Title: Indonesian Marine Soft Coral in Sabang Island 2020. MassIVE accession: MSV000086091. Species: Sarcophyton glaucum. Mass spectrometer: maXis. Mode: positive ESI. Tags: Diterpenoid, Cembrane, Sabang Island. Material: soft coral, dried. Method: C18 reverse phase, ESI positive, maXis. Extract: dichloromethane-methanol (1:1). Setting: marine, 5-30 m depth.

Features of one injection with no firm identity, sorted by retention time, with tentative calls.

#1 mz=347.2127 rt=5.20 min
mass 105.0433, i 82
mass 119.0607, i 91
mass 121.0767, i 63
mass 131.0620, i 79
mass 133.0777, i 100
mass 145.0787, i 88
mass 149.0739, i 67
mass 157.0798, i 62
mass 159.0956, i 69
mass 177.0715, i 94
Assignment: Fragments with one fitting formula: 119.0607 C7H7N2+. Formula: undetermined. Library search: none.

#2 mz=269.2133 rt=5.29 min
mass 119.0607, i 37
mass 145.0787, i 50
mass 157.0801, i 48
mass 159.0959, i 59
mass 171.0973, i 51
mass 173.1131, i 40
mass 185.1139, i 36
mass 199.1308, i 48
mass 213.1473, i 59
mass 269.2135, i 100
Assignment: Formula: undetermined. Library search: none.

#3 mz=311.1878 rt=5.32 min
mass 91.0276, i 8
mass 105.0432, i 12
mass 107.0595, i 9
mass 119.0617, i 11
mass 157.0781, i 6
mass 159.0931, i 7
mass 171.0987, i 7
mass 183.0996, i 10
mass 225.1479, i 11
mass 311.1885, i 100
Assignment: Formula: undetermined. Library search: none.
